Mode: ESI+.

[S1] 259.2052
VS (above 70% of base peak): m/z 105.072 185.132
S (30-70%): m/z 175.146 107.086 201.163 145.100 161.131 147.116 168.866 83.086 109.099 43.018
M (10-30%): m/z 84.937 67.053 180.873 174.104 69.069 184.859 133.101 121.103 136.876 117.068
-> The ion is C18H27O+. Retention time: 50.8 min.

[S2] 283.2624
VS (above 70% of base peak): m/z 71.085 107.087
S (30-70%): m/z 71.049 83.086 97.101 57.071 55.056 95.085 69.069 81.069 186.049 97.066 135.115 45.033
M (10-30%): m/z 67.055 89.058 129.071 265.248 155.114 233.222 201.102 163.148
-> The ion is C18H35O2+. Retention time: 50.9 min.

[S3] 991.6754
VS (above 70% of base peak): m/z 991.673 [C48H101N2O14P2+ (precursor)]
M (10-30%): m/z 496.340
W (below 10%): m/z 104.107 [C5H14NO+] 184.072 [C5H15NO4P+] 599.438 497.342 478.328
-> Best ion formula, uncertain: C48H101N2O14P2+. Likely class: Glycerophospholipids. Estimated probability 0.82. Retention time: 51.1 min.

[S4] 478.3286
VS (above 70% of base peak): m/z 478.328 [C24H49NO6P+ (precursor)]
M (10-30%): m/z 86.096 [C5H12N+]
W (below 10%): m/z 163.013 419.255 [C21H40O6P+ loss of C3H9N] 224.169 337.263 167.092 62.060 [C2H8NO+] 371.795 65.039 [C5H5+] 349.923 109.102 [C8H13+] 100.114 181.029 338.277 161.129 399.308 283.260 223.165 435.237 337.239 240.096
-> Likely the lipid LPC 16:0 (C24H50NO7P, [M+H-H2O]+). Estimated probability 0.89. Retention time: 51.2 min.

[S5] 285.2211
VS (above 70% of base peak): m/z 131.085 [C10H11+] 267.210 [C20H27+ loss of H2O] 43.055 [C3H7+]
S (30-70%): m/z 129.068 285.223 [C20H29O+ (precursor)] 183.117 [C14H15+] 141.069 [C11H9+]
M (10-30%): m/z 117.069 [C9H9+] 201.163 [C15H21+ loss of C5H8O] 57.070 [C4H9+] 169.099 157.102 [C12H13+] 225.162 201.128 67.054 [C5H7+] 197.128 85.101 [C6H13+] 91.053 [C7H7+] 104.107 155.084 159.115 145.100 [C11H13+]
-> A weak lead: FA 20:5, C20H30O2, [M+H-H2O]+. Estimated probability 0.62. Retention time: 51.3 min.

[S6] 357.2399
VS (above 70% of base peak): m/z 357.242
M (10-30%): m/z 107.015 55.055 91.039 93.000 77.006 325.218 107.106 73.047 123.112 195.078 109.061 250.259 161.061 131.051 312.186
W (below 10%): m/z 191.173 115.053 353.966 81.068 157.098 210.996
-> Small ions: 91.039 C3H7O3+, 55.055 C4H7+. Retention time: 51.4 min.

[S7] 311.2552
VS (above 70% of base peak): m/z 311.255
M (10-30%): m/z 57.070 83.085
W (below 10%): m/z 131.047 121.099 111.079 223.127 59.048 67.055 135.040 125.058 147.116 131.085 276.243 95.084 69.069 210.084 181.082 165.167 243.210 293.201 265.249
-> Losses from the precursor: CH2O2 to 265.249. Small ions: 83.085 C6H11+, 69.069 C5H9+, 67.055 C5H7+, 59.048 C3H7O+, 57.070 C4H9+. Retention time: 51.6 min.

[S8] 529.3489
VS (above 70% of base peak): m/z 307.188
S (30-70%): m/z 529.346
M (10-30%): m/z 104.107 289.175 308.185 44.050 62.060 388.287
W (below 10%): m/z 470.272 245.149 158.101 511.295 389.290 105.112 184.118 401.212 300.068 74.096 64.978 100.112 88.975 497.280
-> Small ions: 104.107 C5H14NO+, 62.060 C2H8NO+, 44.050 C2H6N+. Possible markers: 104.107 (choline). Retention time: 51.7 min.

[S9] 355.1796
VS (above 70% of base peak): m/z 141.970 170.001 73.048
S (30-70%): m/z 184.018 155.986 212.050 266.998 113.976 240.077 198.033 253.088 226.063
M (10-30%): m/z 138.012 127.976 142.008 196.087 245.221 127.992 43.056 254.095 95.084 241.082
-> Unassigned. Retention time: 51.7 min.

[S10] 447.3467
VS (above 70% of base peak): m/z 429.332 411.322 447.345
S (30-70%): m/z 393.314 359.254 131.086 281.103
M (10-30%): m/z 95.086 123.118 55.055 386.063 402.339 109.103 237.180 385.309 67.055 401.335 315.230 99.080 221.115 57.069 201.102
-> Best ion formula, uncertain: C28H47O4+. Retention time: 51.8 min.

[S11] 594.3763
VS (above 70% of base peak): m/z 184.073 [C5H15NO4P+]
S (30-70%): m/z 594.375 [C29H57NO9P+ (precursor)]
W (below 10%): m/z 86.096 [C5H12N+] 185.077
-> Likely the lipid PC 21:1;O (C29H56NO9P, [M+H]+). Estimated probability 0.84. Retention time: 51.8 min.

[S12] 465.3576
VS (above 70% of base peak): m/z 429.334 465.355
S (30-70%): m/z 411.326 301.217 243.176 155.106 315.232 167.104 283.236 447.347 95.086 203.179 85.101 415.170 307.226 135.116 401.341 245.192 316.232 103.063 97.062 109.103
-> The ion is C28H49O5+. Retention time: 52.3 min.

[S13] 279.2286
VS (above 70% of base peak): m/z 95.085 [C7H11+] 81.070 [C6H9+] 67.054 [C5H7+]
S (30-70%): m/z 109.101 [C8H13+] 123.116 [C9H15+]
M (10-30%): m/z 219.172 57.070 [C4H9+] 83.085 [C6H11+] 69.070 [C5H9+] 107.085 [C8H11+] 163.110 [C11H15O+]
W (below 10%): m/z 279.232 [C18H31O2+ (precursor)] 55.054 [C4H7+] 137.131 [C10H17+] 97.100 [C7H13+] 135.117 [C10H15+] 121.100 [C9H13+] 79.055 [C6H7+] 173.130 119.086 [C9H11+] 139.109 133.101 [C10H13+]
-> A weak lead: FA 18:3, C18H30O2, [M+H]+. Estimated probability 0.51. Retention time: 52.4 min.

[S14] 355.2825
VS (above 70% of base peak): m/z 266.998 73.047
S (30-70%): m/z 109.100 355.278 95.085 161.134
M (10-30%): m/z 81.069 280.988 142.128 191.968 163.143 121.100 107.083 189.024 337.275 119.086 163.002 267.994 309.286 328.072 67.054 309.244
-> Best ion formula, uncertain: C21H39O4+. Much of the strong signal is not assigned to this ion. Retention time: 52.4 min.

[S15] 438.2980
VS (above 70% of base peak): m/z 266.283 [C18H36N+] 44.050 [C2H6N+]
S (30-70%): m/z 284.295 [C18H38NO+] 420.286 [C21H43NO5P+ loss of H2O] 438.299 [C21H45NO6P+ (precursor)]
M (10-30%): m/z 239.145 364.260 [C18H39NO4P+ loss of C3H6O2] 45.033 [C2H5O+]
W (below 10%): m/z 243.168 155.009 95.086 [C7H11+] 89.060 421.284 177.109 203.139 285.298 307.942 189.009 267.283 187.148 [C14H19+] 170.989 99.116 [C7H15+]
-> Likely the lipid LPE O-16:1 (C21H44NO6P, [M+H]+). Estimated probability 0.71. Retention time: 52.4 min.

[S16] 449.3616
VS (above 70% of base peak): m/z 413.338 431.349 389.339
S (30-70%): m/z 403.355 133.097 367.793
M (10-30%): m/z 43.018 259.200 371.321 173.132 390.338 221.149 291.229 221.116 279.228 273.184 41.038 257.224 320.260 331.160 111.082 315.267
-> Losses from the precursor: H2O to 431.349, CH2O2 to 403.355, C2H4O2 to 389.339. Small ions: 173.132 C13H17+, 43.018 C2H3O+, 41.038 C3H5+. Retention time: 52.5 min.

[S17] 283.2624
VS (above 70% of base peak): m/z 283.262 [C18H35O2+ (precursor)] 95.086 [C7H11+] 81.070 [C6H9+] 109.100 [C8H13+] 57.071 [C4H9+] 67.054 [C5H7+]
S (30-70%): m/z 71.085 [C5H11+] 43.019 [C2H3O+] 265.246 83.085 [C6H11+] 55.054 [C4H7+] 125.096 [C8H13O+]
M (10-30%): m/z 139.110 57.033 [C3H5O+] 83.049 [C5H7O+] 69.068 107.086 [C8H11+] 149.132 [C11H17+] 45.034 [C2H5O+] 96.088 99.081 [C6H11O+] 43.054 [C3H7+]
-> Ion C18H35O2+, likely [M+H]+ of C18H34O2; structure open. Estimated probability 0.89. Retention time: 52.6 min.
Ranked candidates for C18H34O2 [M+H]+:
  0.10 octadecane-2,5-dione, CCCCCCCCCCCCCC(=O)CCC(C)=O
  0.05 octadecane-5,7-dione, CCCCCCCCCCCC(=O)CC(=O)CCCC
  0.05 octadecane-2,3-dione, CCCCCCCCCCCCCCCC(=O)C(C)=O
  0.04 octadecane-8,10-dione, CCCCCCCCC(=O)CC(=O)CCCCCCC
  0.76 other

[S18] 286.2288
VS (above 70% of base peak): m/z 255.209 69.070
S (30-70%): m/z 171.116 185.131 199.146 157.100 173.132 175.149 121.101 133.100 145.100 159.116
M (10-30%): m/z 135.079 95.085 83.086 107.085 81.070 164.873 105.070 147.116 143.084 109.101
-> Small ions: 173.132 C13H17+, 171.116 C13H15+, 159.116 C12H15+, 147.116 C11H15+, 133.100 C10H13+, 121.101 C9H13+, 109.101 C8H13+, 107.085 C8H11+, 105.070 C8H9+, 95.085 C7H11+, 83.086 C6H11+, 81.070 C6H9+, 69.070 C5H9+. Retention time: 52.9 min.

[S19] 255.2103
VS (above 70% of base peak): m/z 199.145 157.101 [C12H13+ loss of C7H14] 185.131 [C14H17+ loss of C5H10] 69.070 [C5H9+]
S (30-70%): m/z 109.100 [C8H13+] 255.209 [C19H27+ (precursor)] 43.055 [C3H7+] 143.085 [C11H11+] 119.085 [C9H11+] 173.132 [C13H17+ loss of C6H10] 55.055 [C4H7+] 161.131 81.070 [C6H9+] 187.147 [C14H19+ loss of C5H8] 159.115
M (10-30%): m/z 105.069 [C8H9+] 95.085 [C7H11+] 171.114 107.084 145.094 120.870 67.055 [C5H7+]
-> The ion is C19H27+. Estimated probability 0.99. Retention time: 53.0 min.

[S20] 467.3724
VS (above 70% of base peak): m/z 431.350 [C28H47O3+ loss of 2 H2O] 413.339 [C28H45O2+ loss of 3 H2O]
S (30-70%): m/z 449.358
M (10-30%): m/z 403.351 99.080 [C6H11O+] 395.332 [C28H43O+ loss of H8O4] 81.071 57.071 141.127 [C9H17O+] 93.070 [C7H9+] 175.148 [C13H19+] 414.340 153.128 107.086 [C8H11+] 133.099 187.144 243.207 432.350 277.216 [C18H29O2+] 123.116 [C9H15+]
W (below 10%): m/z 79.053 71.085 [C5H11+]
-> Best ion formula, uncertain: C28H51O5+. Estimated probability 0.82. Retention time: 53.0 min.

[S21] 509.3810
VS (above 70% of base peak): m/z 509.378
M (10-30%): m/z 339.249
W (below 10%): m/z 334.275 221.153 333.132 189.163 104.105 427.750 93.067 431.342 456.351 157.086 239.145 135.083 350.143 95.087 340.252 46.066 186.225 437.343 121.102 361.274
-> No confident match or formula. Retention time: 53.3 min.

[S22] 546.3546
VS (above 70% of base peak): m/z 546.352 [C26H54NNaO7P+ (precursor)] 487.278 [C23H45NaO7P+ loss of C3H9N]
S (30-70%): m/z 146.981 [C2H5NaO4P+]
M (10-30%): m/z 86.096 [C5H12N+] 341.303 [C21H41O3+] 488.281
W (below 10%): m/z 104.108
-> Ion C26H54NNaO7P+, likely [M+Na]+ of C26H54NO7P; structure open. Likely class: Glycerophospholipids. Estimated probability 0.97. Retention time: 53.4 min.

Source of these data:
Sample origin: Homo sapiens
Acquired on: 6545 Q-TOF LC/MS
Study: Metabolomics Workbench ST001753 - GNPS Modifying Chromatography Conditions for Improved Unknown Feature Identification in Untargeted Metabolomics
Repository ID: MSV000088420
